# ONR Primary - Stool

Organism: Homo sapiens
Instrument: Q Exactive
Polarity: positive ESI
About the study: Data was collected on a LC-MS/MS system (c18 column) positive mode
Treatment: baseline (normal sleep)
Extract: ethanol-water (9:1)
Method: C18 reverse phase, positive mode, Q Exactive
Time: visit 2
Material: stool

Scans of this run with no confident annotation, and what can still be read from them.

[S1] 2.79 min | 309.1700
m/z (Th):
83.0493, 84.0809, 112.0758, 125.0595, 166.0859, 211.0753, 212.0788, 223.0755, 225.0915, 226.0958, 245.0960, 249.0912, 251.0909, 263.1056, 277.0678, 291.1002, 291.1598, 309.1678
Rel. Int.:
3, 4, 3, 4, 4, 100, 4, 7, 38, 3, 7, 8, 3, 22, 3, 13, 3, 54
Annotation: Candidate ion formulas, none certain: C17H25O5+ 0.65. Top candidate: [M+H]+ of C17H24O5. Under C17H25O5+: assigned ions: 225.0915 C15H13O2+, 211.0753 C14H11O2+. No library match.

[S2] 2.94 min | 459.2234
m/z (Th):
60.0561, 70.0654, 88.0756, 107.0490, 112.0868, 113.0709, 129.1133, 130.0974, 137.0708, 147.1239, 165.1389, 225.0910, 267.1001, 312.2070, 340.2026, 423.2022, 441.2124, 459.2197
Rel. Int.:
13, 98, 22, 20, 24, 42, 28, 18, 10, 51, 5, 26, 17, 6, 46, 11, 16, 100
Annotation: Precursor loses H2O to 441.2124, 2 H2O to 423.2022. Candidate ion formulas, none certain: C23H31N4O6+ 0.81. Top candidate: [M+H]+ of C23H30N4O6. Under C23H31N4O6+: fragments: 441.2124 C23H29N4O5+, 423.2022 C23H27N4O4+, 340.2026 C20H26N3O2+, 312.2070 C19H26N3O+, 225.0910 C15H13O2+, 165.1389 C10H17N2+, 147.1239 C5H15N4O+, 137.0708 C7H9N2O+, 130.0974 C5H12N3O+, 129.1133 C5H13N4+, 113.0709 C5H9N2O+, 112.0868 C5H10N3+, 107.0490 C7H7O+, 88.0756 C4H10NO+, 70.0654 C4H8N+. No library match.

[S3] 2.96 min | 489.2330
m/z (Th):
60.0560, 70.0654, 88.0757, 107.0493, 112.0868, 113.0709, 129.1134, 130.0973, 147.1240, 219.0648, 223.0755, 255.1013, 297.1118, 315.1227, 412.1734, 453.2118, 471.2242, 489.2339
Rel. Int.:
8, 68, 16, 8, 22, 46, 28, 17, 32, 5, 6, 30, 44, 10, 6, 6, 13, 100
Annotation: Likely formula C24H32N4O7 ([M+H]+, ion C24H33N4O7+).
Peaks: 489.2339: C24H33N4O7+ (precursor) | 471.2242: C24H31N4O6+ loss of H2O | 453.2118: C24H29N4O5+ loss of 2 H2O | 315.1227: C18H19O5+ loss of C6H14N4O2 | 297.1118: C18H17O4+ loss of C6H16N4O3 | 255.1013: C16H15O3+ | 223.0755: C15H11O2+ | 219.0648: C12H11O4+ | 147.1240: C5H15N4O+ | 130.0973: C5H12N3O+ | 129.1134: C5H13N4+ | 113.0709: C5H9N2O+ | 112.0868: C5H10N3+ | 107.0493: C7H7O+ | 88.0757: C4H10NO+ | 70.0654: C4H8N+

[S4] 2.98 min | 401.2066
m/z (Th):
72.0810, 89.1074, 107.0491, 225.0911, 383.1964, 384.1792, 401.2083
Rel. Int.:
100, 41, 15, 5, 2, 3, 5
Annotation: Likely formula C22H28N2O5 ([M+H]+, ion C22H29N2O5+). Class: Phenols. This scan alone may not settle the call.
Peaks: 401.2083: C22H29N2O5+ (precursor) | 225.0911: C15H13O2+ loss of C7H16N2O3 | 107.0491: C7H7O+ | 89.1074: C4H13N2+ | 72.0810: C4H10N+
Possible structures for C22H28N2O5 [M+H]+ (probability): O=C(CCc1ccc(O)cc1)NCCCCNC(=O)CCc1ccc(O)c(O)c1 (in silico) (0.17) | other (0.83)

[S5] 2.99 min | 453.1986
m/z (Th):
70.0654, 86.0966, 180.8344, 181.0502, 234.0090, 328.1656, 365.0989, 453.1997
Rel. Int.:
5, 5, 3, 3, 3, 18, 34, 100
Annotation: Likely formula C23H30N2O6 ([M+Na]+, ion C23H30N2NaO6+). This ion alone may not settle the call.
Peaks: 453.1997: C23H30N2NaO6+ (precursor) | 365.0989: C19H18NaO6+ loss of C4H12N2 | 181.0502: C9H9O4+ | 86.0966: C5H12N+ | 70.0654: C4H8N+

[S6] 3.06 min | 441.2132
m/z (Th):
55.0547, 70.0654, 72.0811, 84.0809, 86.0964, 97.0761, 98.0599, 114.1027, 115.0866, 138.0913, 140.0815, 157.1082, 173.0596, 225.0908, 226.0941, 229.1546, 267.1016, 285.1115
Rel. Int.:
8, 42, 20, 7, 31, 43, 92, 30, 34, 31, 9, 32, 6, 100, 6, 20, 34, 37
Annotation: By mass alone: 157.1082 C6H13N4O+, 140.0815 C6H10N3O+, 138.0913 C8H12NO+, 115.0866 C5H11N2O+, 114.1027 C5H12N3+, 98.0599 C5H8NO+, 97.0761 C5H9N2+, 86.0964 C5H12N+, 84.0809 C5H10N+, 72.0811 C4H10N+, 70.0654 C4H8N+, 55.0547 C4H7+. Commonly read as 86.0964 (leucine or isoleucine immonium), 70.0654 (proline immonium), though other structures fit. Candidate ion formulas, none certain: C23H29N4O5+ 0.22. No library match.

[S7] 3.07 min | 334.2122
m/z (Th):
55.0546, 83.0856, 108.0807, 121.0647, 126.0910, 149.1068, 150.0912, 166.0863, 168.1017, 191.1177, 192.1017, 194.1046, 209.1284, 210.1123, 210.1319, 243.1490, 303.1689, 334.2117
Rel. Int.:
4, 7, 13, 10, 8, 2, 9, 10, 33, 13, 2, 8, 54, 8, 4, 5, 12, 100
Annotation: Precursor loses C3H9NO2 to 243.1490. Candidate ion formulas, none certain: C18H28N3O3+ 0.68. Top candidate: [M+H]+ of C18H27N3O3. Under C18H28N3O3+: peaks explained: 243.1490 C15H19N2O+, 210.1123 C11H16NO3+, 209.1284 C11H17N2O2+, 191.1177 C11H15N2O+, 168.1017 C9H14NO2+, 166.0863 C9H12NO2+, 150.0912 C9H12NO+, 126.0910 C7H12NO+, 121.0647 C8H9O+, 108.0807 C7H10N+, 83.0856 C6H11+, 55.0546 C4H7+. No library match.

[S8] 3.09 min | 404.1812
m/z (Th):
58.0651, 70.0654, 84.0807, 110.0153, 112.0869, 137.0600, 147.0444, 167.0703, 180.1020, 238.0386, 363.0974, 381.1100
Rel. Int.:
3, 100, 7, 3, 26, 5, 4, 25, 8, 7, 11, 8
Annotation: Candidate ion formulas, none certain: C20H26N3O6+ 0.77. Top candidate: [M+H]+ of C20H25N3O6. Under C20H26N3O6+: fragments: 180.1020 C10H14NO2+, 167.0703 C9H11O3+, 137.0600 C8H9O2+, 112.0869 C5H10N3+, 84.0807 C5H10N+, 70.0654 C4H8N+. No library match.

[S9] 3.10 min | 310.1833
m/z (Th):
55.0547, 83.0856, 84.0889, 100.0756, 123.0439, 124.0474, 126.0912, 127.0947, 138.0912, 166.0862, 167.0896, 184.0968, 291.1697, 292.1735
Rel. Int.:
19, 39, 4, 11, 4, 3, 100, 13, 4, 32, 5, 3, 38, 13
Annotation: By mass alone: 126.0912 C7H12NO+, 100.0756 C5H10NO+, 83.0856 C6H11+, 55.0547 C4H7+. No formula scored well. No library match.

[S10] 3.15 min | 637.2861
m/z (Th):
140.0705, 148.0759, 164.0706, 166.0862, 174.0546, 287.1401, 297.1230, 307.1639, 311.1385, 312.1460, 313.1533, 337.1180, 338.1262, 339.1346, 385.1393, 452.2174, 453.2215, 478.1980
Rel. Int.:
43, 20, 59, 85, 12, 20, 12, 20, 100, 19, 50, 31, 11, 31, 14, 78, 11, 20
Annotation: By mass alone: 140.0705 C7H10NO2+. Candidate ion formulas, none certain: C33H41N4O9+ 0.21. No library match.

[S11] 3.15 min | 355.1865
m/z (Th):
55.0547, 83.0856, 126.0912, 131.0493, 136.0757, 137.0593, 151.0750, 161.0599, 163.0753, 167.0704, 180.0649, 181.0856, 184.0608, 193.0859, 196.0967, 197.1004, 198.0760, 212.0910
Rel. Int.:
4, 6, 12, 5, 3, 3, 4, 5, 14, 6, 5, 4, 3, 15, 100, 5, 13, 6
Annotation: Best ion formula, uncertain: C17H27N2O6+. This ion alone may not settle the call.
Peaks: 212.0910: C10H14NO4+ loss of C7H13NO2 | 198.0760: C9H12NO4+ loss of C8H15NO2 | 196.0967: C10H14NO3+ loss of C7H13NO3 | 193.0859: C11H13O3+ loss of C6H14N2O3 | 181.0856: C10H13O3+ loss of C7H14N2O3 | 180.0649: C9H10NO3+ loss of C8H17NO3 | 167.0704: C9H11O3+ loss of C8H16N2O3 | 163.0753: C10H11O2+ loss of C7H16N2O4 | 161.0599: C10H9O2+ loss of C7H18N2O4 | 151.0750: C9H11O2+ | 131.0493: C9H7O+ | 126.0912: C7H12NO+ | 83.0856: C6H11+

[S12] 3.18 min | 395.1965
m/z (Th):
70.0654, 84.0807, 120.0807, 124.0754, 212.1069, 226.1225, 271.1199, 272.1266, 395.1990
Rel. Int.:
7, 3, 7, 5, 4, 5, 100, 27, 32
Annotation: Best ion formula, uncertain: C23H27N2O4+.
Peaks: 395.1990: C23H27N2O4+ (precursor) | 271.1199: C16H17NO3+• | 226.1225: C15H16NO+ loss of C8H11NO3 | 212.1069: C14H14NO+ loss of C9H13NO3 | 124.0754: C7H10NO+ | 120.0807: C8H10N+ | 70.0654: C4H8N+

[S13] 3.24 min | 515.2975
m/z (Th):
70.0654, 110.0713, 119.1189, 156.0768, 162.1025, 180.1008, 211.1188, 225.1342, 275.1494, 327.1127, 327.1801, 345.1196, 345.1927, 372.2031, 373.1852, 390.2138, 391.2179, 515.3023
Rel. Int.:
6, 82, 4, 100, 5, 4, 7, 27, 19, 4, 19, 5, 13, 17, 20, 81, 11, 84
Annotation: By mass alone: 156.0768 C6H10N3O2+, 110.0713 C5H8N3+, 70.0654 C4H8N+. Commonly read as 110.0713 (histidine immonium), though other structures fit. No formula scored well. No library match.

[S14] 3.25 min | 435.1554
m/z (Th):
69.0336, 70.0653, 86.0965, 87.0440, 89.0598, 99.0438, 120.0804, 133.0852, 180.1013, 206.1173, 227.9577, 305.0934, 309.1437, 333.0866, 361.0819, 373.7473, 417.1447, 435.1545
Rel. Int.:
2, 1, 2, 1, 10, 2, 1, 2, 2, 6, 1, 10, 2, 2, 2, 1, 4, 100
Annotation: Best ion formula, uncertain: C19H28N2NaO6S+. This scan alone may not settle the call.
Peaks: 435.1545: C19H28N2NaO6S+ (precursor) | 417.1447: C19H26N2NaO5S+ loss of H2O | 361.0819: C15H18N2NaO5S+ loss of C4H10O | 333.0866: C14H18N2NaO4S+ loss of C5H10O2 | 309.1437: C15H21N2O5+ loss of C4H7NaOS | 305.0934: C13H18N2NaO3S+ loss of C6H10O3 | 227.9577: C5H3NNaO6S+ | 206.1173: C12H16NO2+ | 180.1013: C10H14NO2+ | 133.0852: C6H13O3+ | 120.0804: C8H10N+ | 99.0438: C5H7O2+ | 89.0598: C4H9O2+ | 87.0440: C4H7O2+ | 86.0965: C5H12N+ | 70.0653: C4H8N+ | 69.0336: C4H5O+

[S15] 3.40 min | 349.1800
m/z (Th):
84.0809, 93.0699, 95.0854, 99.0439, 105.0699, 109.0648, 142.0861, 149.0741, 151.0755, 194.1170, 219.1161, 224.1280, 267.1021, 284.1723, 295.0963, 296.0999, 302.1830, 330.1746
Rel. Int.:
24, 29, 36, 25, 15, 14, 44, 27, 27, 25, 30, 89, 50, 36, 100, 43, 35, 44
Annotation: By mass alone: 151.0755 C9H11O2+, 142.0861 C7H12NO2+, 109.0648 C7H9O+, 105.0699 C8H9+, 99.0439 C5H7O2+, 95.0854 C7H11+, 93.0699 C7H9+, 84.0809 C5H10N+. Commonly read as 84.0809 (lysine or pipecolate immonium), though other structures fit. No formula scored well. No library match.

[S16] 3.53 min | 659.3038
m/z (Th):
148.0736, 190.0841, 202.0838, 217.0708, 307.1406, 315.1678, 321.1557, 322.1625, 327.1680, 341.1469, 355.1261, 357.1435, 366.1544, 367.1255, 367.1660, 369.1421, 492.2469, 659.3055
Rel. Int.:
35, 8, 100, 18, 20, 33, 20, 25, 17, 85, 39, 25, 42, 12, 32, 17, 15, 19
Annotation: Likely formula C17H22N2O4 ([2M+Na]+, ion C34H44N4NaO8+). This ion alone may not settle the call.
Peaks: 659.3055: C34H44N4NaO8+ (precursor) | 492.2469: C26H35N3NaO5+ loss of C8H9NO3 | 369.1421: C18H22N2NaO5+ | 366.1544: C18H24NO7+ | 357.1435: C19H21N2O5+ | 355.1261: C17H20N2NaO5+ | 341.1469: C17H22N2NaO4+ | 327.1680: C17H24N2NaO3+ | 322.1625: C15H25NNaO5+ | 321.1557: C15H21N4O4+ | 315.1678: C16H24N2NaO3+ | 217.0708: C9H13O6+ | 202.0838: C10H13NNaO2+ | 190.0841: C9H13NNaO2+ | 148.0736: C7H11NNaO+

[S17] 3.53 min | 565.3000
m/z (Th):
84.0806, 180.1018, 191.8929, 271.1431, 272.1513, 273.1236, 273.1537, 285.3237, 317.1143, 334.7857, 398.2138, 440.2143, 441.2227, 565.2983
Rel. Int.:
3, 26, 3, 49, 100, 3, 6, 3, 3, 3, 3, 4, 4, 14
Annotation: Best ion formula, uncertain: C31H41N4O6+.
Peaks: 565.2983: C31H41N4O6+ (precursor) | 272.1513: C16H20N2O2+• | 271.1431: C16H19N2O2+ | 180.1018: C10H14NO2+

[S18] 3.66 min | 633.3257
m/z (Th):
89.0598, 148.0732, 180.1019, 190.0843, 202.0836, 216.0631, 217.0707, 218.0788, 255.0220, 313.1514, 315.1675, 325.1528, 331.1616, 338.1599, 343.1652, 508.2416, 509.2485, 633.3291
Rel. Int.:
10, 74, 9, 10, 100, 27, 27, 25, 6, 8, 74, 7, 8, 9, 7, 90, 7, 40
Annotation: Likely formula C33H46N4O7 ([M+Na]+, ion C33H46N4NaO7+). Class: Tetrapyrroles and derivatives. This ion alone may not settle the call.
Peaks: 633.3291: C33H46N4NaO7+ (precursor) | 508.2416: C26H35N3NaO6+ loss of C7H11NO | 343.1652: C19H23N2O4+ | 338.1599: C17H24NO6+ | 325.1528: C17H22N2NaO3+ | 315.1675: C16H24N2NaO3+ | 255.0220: C7H8N2NaO7+ | 218.0788: C10H13NNaO3+ | 217.0707: C9H13O6+ | 216.0631: C10H11NNaO3+ | 202.0836: C10H13NNaO2+ | 190.0843: C9H13NNaO2+ | 180.1019: C10H14NO2+ | 148.0732: C7H11NNaO+

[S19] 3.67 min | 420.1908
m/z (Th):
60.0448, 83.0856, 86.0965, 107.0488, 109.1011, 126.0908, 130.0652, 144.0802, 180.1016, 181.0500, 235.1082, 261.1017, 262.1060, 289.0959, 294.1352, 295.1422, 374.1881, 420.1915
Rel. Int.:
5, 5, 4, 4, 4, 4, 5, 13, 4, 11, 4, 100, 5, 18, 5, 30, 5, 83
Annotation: Best ion formula, uncertain: C24H26N3O4+.
Peaks: 420.1915: C24H26N3O4+ (precursor) | 261.1017: C17H13N2O+ loss of C7H13NO3 | 235.1082: C12H15N2O3+ loss of C12H11NO | 181.0500: C9H9O4+ | 180.1016: C10H14NO2+ | 144.0802: C10H10N+ | 130.0652: C9H8N+ | 126.0908: C7H12NO+ | 86.0965: C5H12N+ | 83.0856: C6H11+ | 60.0448: C2H6NO+

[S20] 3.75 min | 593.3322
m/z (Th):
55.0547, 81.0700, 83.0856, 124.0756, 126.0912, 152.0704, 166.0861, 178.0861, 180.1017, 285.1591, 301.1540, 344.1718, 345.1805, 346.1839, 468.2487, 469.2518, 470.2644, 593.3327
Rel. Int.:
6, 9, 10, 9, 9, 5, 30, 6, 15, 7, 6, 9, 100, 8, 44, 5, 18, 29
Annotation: Tentatively Urobilinogen, CCC1=C(C)C(Cc2[nH]c(Cc3[nH]c(CC4NC(=O)C(C)=C4CC)c(C)c3CCC(=O)O)c(CCC(=O)O)c2C)NC1=O (C33H44N4O6, [M+H]+). Class: Tetrapyrroles and derivatives.
Peaks: 593.3327: C33H45N4O6+ (precursor) | 470.2644: C26H36N3O5+ loss of C7H9NO | 468.2487: C26H34N3O5+ loss of C7H11NO | 345.1805: C19H25N2O4+ | 301.1540: C17H21N2O3+ | 285.1591: C17H21N2O2+ | 180.1017: C10H14NO2+ | 178.0861: C10H12NO2+ | 166.0861: C9H12NO2+ | 152.0704: C8H10NO2+ | 126.0912: C7H12NO+ | 124.0756: C7H10NO+ | 83.0856: C6H11+ | 81.0700: C6H9+ | 55.0547: C4H7+
Possible structures for C33H44N4O6 [M+H]+ (probability): Urobilinogen, CCC1=C(C)C(Cc2[nH]c(Cc3[nH]c(CC4NC(=O)C(C)=C4CC)c(C)c3CCC(=O)O)c(CCC(=O)O)c2C)NC1=O (0.54) | other (0.46)

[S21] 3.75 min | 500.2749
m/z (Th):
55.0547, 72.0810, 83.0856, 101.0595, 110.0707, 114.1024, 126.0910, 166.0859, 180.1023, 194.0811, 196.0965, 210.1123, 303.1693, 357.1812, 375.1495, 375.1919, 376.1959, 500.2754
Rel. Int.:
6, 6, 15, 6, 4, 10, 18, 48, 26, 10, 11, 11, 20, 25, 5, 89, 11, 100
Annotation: By mass alone: 126.0910 C7H12NO+, 114.1024 C5H12N3+, 101.0595 C5H9O2+, 83.0856 C6H11+, 72.0810 C4H10N+, 55.0547 C4H7+. Candidate ion formulas, none certain: C27H38N3O6+ 0.41. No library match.

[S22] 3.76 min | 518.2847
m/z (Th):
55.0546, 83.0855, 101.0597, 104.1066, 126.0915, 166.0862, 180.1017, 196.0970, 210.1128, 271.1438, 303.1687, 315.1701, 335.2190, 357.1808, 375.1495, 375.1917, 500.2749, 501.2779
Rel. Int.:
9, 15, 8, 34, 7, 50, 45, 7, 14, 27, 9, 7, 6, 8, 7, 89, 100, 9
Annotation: Likely the lipid PC 15:0 (C23H46NO8P, [M+Na]+). This ion alone may not settle the call.
Peaks: 500.2749: C23H44NNaO7P+ loss of H2O | 357.1808: C16H31NaO5P+ loss of C7H15NO3 | 335.2190: C18H32NaO4+ loss of C5H14NO4P | 315.1701: C14H29NaO4P+ | 303.1687: C13H29NaO4P+ | 271.1438: C12H25NaO3P+ | 210.1128: C11H16NO3+ | 196.0970: C10H14NO3+ | 180.1017: C10H14NO2+ | 166.0862: C9H12NO2+ | 126.0915: C7H12NO+ | 104.1066: C5H14NO+ | 101.0597: C5H9O2+ | 83.0855: C6H11+ | 55.0546: C4H7+

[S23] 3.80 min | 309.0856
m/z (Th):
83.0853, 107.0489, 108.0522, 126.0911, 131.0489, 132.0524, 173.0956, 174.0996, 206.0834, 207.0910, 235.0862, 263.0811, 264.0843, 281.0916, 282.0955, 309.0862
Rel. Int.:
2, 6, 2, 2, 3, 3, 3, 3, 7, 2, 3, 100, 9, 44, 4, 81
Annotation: Likely Flazin, O=C(O)c1cc2c([nH]c3ccccc32)c(-c2ccc(CO)o2)n1 (C17H12N2O4, [M+H]+).
Peaks: 309.0862: C17H13N2O4+ (precursor) | 281.0916: C16H13N2O3+ loss of CO | 263.0811: C16H11N2O2+ loss of CH2O2 | 107.0489: C7H7O+
Possible structures for C17H12N2O4 [M+H]+ (probability): Flazin, O=C(O)c1cc2c([nH]c3ccccc32)c(-c2ccc(CO)o2)n1 (0.73) | other (0.27)

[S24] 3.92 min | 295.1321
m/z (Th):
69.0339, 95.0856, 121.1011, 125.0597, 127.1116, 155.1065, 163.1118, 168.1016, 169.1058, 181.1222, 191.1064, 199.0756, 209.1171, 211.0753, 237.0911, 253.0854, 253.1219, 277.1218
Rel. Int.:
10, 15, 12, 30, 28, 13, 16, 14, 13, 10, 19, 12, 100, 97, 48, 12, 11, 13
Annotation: Composition C19H19O3+; not identified further.
Peaks: 277.1218: C19H17O2+ loss of H2O | 253.1219: C17H17O2+ loss of C2H2O | 253.0854: C16H13O3+ loss of C3H6 | 237.0911: C16H13O2+ loss of C3H6O | 211.0753: C14H11O2+ loss of C5H8O | 199.0756: C13H11O2+ loss of C6H8O | 191.1064: C12H15O2+ loss of C7H4O | 163.1118: C11H15O+ loss of C8H4O2 | 125.0597: C7H9O2+ loss of C12H10O | 121.1011: C9H13+ loss of C10H6O3 | 95.0856: C7H11+ | 69.0339: C4H5O+

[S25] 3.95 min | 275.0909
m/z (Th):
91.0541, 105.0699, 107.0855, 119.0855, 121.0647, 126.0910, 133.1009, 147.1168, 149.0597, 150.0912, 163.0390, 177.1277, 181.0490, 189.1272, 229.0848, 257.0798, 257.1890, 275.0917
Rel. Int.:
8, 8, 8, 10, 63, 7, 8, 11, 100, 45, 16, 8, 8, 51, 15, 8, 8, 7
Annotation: Precursor loses CH2O2 to 229.0848. By mass alone: 147.1168 C11H15+, 133.1009 C10H13+, 126.0910 C7H12NO+, 121.0647 C8H9O+, 119.0855 C9H11+, 107.0855 C8H11+, 105.0699 C8H9+, 91.0541 C7H7+. No formula scored well. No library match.
